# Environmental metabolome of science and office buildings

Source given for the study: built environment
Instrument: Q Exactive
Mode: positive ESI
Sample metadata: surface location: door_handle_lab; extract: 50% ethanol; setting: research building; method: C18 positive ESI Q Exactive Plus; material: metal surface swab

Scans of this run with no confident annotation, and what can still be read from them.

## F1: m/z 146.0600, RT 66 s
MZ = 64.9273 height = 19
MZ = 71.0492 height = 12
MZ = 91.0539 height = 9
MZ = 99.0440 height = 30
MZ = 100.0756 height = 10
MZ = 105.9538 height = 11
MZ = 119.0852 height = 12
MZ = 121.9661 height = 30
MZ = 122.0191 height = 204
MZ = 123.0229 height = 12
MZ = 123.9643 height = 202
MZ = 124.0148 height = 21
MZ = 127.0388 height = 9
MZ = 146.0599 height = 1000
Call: Tentative composition C9H8NO+. This spectrum alone may not be enough to confirm it.

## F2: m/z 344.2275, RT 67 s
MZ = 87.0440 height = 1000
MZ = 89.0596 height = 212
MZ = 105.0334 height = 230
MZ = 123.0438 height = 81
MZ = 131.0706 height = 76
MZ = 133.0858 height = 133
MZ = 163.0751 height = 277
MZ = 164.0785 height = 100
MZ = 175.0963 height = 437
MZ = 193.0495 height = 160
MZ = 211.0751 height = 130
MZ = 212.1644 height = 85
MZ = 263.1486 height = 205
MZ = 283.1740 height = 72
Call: [M+NH4]+ of C14H30O8, probably heptaethylene glycol, OCCOCCOCCOCCOCCOCCOCCO.
Structure candidates for C14H30O8 [M+NH4]+, most likely first: heptaethylene glycol, OCCOCCOCCOCCOCCOCCOCCO 77%; not listed 23%

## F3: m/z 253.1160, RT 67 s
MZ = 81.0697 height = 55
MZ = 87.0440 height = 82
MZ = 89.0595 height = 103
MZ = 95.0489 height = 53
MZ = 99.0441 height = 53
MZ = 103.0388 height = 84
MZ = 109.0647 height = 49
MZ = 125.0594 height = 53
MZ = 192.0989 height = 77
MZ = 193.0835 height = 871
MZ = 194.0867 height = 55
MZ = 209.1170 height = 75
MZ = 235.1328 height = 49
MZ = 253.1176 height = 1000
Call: Low-mass fragments fit 103.0388 C4H7O3+, 99.0441 C5H7O2+, 89.0595 C4H9O2+, 87.0440 C4H7O2+, 81.0697 C6H9+. Formula: undetermined. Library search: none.

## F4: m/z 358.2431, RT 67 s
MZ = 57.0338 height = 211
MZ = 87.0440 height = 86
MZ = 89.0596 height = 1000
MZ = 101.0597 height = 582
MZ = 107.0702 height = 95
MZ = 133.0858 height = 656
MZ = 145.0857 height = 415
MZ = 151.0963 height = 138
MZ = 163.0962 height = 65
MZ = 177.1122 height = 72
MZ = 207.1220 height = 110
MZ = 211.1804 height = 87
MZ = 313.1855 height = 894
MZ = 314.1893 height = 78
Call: Mass differences fit C2H7N to 313.1855. Likely formula C15H32O8 ([M+NH4]+, ion C15H36NO8+).

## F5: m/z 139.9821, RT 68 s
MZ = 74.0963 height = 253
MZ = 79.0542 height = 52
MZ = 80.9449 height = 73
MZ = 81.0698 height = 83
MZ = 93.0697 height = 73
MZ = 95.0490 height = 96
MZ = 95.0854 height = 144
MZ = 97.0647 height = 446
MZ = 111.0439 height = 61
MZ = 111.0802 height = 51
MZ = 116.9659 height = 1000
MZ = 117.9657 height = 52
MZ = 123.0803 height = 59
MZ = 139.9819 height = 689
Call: Formula: undetermined. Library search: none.

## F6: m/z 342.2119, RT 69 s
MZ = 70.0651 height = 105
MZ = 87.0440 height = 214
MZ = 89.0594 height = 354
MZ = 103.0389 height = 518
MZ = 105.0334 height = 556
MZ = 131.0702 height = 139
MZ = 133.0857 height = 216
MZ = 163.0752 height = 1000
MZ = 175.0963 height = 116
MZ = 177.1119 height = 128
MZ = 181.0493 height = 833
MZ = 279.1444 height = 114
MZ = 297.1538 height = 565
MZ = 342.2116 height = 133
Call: Mass differences fit C2H7N to 297.1538. Likely formula C14H28O8 ([M+NH4]+, ion C14H32NO8+).
Structure candidates for C14H28O8 [M+NH4]+, most likely first: CCOC(=O)COCCOCCOCCOCCOCCO 12%; not listed 88%

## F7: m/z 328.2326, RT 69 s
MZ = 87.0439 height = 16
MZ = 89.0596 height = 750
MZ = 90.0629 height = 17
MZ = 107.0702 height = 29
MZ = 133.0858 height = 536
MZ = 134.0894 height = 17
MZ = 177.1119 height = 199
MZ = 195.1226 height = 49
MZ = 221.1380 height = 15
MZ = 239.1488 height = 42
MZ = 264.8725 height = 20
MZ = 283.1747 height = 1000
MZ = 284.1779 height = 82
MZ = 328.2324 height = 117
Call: Mass differences fit C2H7N to 283.1747. Fragment formulas: 283.1747 C12H27O7+, 239.1488 C10H23O6+, 195.1226 C8H19O5+, 177.1119 C8H17O4+, 133.0858 C6H13O3+, 89.0596 C4H9O2+. Tentatively CCOCCOCCOCCOCCOCCOCCO (C14H30O7, [M+NH4]+).
Structure candidates for C14H30O7 [M+NH4]+, most likely first: CCOCCOCCOCCOCCOCCOCCO 63%; not listed 37%

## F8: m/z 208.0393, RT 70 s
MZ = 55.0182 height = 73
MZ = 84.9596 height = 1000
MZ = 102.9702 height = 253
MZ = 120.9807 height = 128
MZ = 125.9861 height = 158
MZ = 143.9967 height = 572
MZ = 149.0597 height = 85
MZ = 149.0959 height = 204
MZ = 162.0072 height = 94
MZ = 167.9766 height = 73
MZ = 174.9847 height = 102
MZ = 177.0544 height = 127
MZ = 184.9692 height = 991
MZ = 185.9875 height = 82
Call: Low-mass fragments fit 55.0182 C3H3O+. Formula: undetermined. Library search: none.

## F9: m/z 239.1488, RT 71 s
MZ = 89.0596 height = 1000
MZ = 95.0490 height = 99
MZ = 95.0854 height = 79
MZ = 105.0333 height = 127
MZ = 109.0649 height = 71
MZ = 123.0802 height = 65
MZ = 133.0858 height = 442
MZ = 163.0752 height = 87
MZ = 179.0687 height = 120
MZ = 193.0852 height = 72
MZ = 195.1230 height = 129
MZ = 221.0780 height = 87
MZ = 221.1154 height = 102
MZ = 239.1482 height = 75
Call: Tentatively pentaethylene glycol, OCCOCCOCCOCCOCCO or a related isomer (C10H22O6, [M+H]+).
Structure candidates for C10H22O6 [M+H]+, most likely first: pentaethylene glycol, OCCOCCOCCOCCOCCO 43%; not listed 57%

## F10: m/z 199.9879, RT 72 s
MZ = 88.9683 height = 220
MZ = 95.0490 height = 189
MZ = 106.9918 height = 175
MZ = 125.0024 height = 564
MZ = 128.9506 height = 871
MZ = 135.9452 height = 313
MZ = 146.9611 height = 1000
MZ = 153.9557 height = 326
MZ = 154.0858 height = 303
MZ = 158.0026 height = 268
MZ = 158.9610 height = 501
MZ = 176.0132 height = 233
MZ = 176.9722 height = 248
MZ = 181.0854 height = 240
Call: Likely iron adduct ion: FeC5H8N2O3+.

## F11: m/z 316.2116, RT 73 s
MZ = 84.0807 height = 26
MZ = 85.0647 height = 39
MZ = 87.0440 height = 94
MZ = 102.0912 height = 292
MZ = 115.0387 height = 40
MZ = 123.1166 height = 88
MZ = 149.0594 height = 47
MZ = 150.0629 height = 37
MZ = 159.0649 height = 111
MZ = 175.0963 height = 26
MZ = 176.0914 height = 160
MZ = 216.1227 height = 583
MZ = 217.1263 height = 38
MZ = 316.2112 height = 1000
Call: Fragments: 216.1227 C10H18NO4+, 176.0914 C7H14NO4+, 159.0649 C7H11O4+, 102.0912 C5H12NO+. Tentatively COC(=O)CCC(=O)OCCN1C(C)(C)CC(O)CC1(C)C (C16H29NO5, [M+H]+).
Structure candidates for C16H29NO5 [M+H]+, most likely first: COC(=O)CCC(=O)OCCN1C(C)(C)CC(O)CC1(C)C 63%; C=C(CC(=O)OC)OOCCN1C(C)(C)CC(O)CC1(C)C 6%; COC(=O)CCC(=O)OCCN1C(C)(C)CCC(O)C1(C)C 3%; not listed 28%

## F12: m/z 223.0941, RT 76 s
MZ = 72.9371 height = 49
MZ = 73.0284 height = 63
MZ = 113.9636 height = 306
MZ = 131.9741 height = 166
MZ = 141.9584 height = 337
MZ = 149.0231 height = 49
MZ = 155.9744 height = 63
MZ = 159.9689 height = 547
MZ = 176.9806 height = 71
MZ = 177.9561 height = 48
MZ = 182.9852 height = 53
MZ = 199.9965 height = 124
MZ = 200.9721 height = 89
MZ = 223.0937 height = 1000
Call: Tentative composition C10H16NaO4+. This spectrum alone may not be enough to confirm it. Some main peaks are unassigned, so the spectrum may be mixed.

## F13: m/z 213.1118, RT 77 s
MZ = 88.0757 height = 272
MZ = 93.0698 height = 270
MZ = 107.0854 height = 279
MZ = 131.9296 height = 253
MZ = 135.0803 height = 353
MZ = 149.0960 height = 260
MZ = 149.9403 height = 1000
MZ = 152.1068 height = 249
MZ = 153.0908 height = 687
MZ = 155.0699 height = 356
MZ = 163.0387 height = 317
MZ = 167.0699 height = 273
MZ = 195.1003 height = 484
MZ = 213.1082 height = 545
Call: Mass differences fit H2O to 195.1003, C2H6O to 167.0699, C2H4O2 to 153.0908, CH2O2 + H2O to 149.0960. Low-mass fragments fit 155.0699 C8H11O3+, 153.0908 C9H13O2+, 135.0803 C9H11O+, 107.0854 C8H11+, 88.0757 C4H10NO+. Formula: undetermined. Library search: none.

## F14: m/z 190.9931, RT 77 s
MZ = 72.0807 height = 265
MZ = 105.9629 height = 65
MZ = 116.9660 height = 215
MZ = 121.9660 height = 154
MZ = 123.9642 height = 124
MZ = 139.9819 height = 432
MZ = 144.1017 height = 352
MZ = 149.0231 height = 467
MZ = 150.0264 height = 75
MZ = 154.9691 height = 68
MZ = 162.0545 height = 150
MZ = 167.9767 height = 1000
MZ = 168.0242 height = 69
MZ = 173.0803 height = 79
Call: Reads as inorganic or metal-containing ion.

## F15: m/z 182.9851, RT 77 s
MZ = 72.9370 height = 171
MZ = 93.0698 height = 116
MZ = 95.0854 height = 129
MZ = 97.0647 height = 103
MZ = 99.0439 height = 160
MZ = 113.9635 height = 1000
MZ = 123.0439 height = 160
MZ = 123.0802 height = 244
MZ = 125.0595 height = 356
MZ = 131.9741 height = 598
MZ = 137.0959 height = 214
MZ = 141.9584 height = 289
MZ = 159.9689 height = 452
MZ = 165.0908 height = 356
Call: Likely iron adduct ion: FeC5H7N2O2+.

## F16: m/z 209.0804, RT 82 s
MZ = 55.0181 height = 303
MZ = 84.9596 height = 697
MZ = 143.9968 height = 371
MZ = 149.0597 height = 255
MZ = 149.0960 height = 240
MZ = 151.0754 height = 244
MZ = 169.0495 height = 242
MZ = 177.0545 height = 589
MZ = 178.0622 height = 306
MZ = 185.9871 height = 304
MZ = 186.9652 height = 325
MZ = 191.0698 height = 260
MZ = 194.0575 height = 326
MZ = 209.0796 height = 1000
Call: Mass differences fit H2O to 191.0698, CH4O to 177.0545, C2H4O2 to 149.0597. The ion is C11H13O4+. This scan alone may not settle the call.

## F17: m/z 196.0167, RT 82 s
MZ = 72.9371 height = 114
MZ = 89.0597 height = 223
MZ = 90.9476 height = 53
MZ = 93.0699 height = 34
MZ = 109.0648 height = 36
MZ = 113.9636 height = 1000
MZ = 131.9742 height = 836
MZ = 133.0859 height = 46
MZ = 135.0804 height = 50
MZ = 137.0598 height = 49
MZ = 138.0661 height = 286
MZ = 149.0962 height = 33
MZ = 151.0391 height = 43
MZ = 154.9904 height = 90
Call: Likely iron adduct ion: FeC6H10N3O+.

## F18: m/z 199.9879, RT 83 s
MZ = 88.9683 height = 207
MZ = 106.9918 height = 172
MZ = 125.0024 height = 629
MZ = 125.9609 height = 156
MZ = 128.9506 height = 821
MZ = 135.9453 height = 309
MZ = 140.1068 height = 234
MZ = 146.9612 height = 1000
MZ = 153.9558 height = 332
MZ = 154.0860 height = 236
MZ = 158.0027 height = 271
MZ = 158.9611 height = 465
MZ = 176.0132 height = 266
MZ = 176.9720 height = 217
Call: Likely iron adduct ion: FeC5H8N2O3+.

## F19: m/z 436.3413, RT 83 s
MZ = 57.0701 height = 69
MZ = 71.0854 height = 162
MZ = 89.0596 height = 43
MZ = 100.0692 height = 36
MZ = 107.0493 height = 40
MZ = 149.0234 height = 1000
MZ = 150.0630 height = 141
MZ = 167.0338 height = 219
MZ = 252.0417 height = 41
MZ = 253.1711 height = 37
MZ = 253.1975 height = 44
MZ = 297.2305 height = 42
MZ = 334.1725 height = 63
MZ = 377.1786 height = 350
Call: Likely formula C26H42O4 ([M+NH4]+, ion C26H46NO4+). Class: Benzene and substituted derivatives.
Structure candidates for C26H42O4 [M+NH4]+, most likely first: Dinonyl phthalate, CCCCCCCCCOC(=O)c1ccccc1C(=O)OCCCCCCCCC 11%; Octyl decyl phthalate, CCCCCCCCCCOC(=O)c1ccccc1C(=O)OCCCCCCCC 5%; 1-O-heptyl 2-O-undecyl benzene-1,2-dicarboxylate, CCCCCCCCCCCOC(=O)c1ccccc1C(=O)OCCCCCCC 4%; bis(2-ethylheptyl) benzene-1,2-dicarboxylate, CCCCCC(CC)COC(=O)c1ccccc1C(=O)OCC(CC)CCCCC 3%; not listed 77%

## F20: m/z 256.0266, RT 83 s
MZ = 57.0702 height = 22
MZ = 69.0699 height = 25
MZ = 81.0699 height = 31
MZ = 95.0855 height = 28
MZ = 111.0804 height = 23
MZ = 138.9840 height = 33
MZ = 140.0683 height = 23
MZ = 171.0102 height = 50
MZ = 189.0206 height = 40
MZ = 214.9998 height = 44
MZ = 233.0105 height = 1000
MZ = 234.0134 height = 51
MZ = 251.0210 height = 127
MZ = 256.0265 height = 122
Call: Likely iron adduct ion: FeC9H14NO4+.

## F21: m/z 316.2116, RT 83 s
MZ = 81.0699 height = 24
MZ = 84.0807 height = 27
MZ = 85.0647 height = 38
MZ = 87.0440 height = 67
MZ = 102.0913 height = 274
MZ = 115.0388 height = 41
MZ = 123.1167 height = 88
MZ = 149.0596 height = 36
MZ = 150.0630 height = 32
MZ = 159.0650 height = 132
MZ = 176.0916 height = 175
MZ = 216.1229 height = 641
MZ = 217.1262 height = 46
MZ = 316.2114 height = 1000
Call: Main product ions: 216.1229 C10H18NO4+, 176.0916 C7H14NO4+, 102.0913 C5H12NO+. Tentatively COC(=O)CCC(=O)OCCN1C(C)(C)CC(O)CC1(C)C (C16H29NO5, [M+H]+).
Structure candidates for C16H29NO5 [M+H]+, most likely first: COC(=O)CCC(=O)OCCN1C(C)(C)CC(O)CC1(C)C 64%; C=C(CC(=O)OC)OOCCN1C(C)(C)CC(O)CC1(C)C 6%; COC(=O)CCC(=O)OCCN1C(C)(C)CCC(O)C1(C)C 3%; not listed 27%

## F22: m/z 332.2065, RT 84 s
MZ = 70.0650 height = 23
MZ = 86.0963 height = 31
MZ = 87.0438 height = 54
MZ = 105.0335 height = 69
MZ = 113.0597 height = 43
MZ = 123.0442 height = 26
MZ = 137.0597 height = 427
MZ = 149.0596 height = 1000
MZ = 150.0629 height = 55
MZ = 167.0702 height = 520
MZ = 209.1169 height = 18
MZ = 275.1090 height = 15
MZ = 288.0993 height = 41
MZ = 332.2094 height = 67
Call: Likely formula C16H26O6 ([M+NH4]+, ion C16H30NO6+). This scan alone may not settle the call.

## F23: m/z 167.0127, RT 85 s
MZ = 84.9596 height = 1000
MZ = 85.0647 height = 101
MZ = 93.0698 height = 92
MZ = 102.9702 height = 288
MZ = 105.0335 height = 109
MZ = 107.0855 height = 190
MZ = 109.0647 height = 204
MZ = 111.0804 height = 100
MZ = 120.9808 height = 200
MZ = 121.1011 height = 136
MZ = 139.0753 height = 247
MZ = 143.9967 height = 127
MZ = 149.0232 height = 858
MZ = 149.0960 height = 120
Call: Reads as inorganic or metal-containing ion. This scan alone may not settle the call.

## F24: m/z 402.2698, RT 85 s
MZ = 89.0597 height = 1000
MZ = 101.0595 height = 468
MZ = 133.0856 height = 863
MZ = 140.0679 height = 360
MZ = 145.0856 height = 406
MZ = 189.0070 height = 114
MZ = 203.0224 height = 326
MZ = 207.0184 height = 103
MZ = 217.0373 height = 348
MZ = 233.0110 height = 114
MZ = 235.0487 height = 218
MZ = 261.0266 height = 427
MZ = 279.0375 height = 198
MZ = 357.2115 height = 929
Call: Mass differences fit C2H7N to 357.2115. Assigned ions: 357.2115 C15H33O9+, 133.0856 C6H13O3+, 89.0597 C4H9O2+. Tentative composition C17H40NO9+.

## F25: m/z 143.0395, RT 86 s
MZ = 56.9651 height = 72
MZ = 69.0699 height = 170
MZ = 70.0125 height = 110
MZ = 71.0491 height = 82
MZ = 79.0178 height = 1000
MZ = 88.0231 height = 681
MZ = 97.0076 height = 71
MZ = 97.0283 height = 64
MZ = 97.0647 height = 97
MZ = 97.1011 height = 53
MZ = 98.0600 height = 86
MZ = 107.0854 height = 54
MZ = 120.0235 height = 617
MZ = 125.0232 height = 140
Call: Low-mass fragments fit 98.0600 C5H8NO+, 97.0647 C6H9O+, 71.0491 C4H7O+, 69.0699 C5H9+. Formula: undetermined. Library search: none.

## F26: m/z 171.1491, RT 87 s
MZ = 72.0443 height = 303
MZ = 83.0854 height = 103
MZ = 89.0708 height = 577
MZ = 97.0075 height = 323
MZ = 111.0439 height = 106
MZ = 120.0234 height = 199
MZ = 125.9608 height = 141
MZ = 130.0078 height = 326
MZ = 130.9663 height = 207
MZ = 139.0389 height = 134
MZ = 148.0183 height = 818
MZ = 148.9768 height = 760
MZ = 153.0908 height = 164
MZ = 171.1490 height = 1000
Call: The ion is C9H19N2O+. This scan alone may not settle the call. Some main peaks are unassigned, so the spectrum may be mixed.

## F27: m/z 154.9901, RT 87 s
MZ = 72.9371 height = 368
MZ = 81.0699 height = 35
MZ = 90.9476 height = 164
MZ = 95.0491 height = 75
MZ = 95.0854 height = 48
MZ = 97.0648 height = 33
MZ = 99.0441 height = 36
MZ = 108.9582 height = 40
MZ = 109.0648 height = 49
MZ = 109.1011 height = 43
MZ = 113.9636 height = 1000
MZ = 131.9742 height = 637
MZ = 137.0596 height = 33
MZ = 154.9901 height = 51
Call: Reads as inorganic or metal-containing ion.

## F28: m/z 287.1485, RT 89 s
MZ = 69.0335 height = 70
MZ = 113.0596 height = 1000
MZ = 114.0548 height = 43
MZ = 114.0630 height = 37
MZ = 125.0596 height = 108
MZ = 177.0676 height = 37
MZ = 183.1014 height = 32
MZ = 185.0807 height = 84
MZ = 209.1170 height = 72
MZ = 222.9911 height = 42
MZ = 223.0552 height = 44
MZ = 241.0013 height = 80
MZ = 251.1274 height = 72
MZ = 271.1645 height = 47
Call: Tentatively C=C(C)C(=O)OCCOCCOCCOC(=O)C(=C)C (C14H22O6, [M+H]+).
Structure candidates for C14H22O6 [M+H]+, most likely first: C=C(C)C(=O)OCCOCCOCCOC(=O)C(=C)C 54%; not listed 46%

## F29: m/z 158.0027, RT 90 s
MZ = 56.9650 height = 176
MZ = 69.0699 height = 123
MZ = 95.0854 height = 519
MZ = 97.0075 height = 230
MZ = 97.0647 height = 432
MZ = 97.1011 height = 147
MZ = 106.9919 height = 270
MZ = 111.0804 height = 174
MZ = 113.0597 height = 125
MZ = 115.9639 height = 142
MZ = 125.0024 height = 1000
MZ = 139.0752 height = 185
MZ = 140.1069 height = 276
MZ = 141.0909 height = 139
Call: Formula: undetermined. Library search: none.
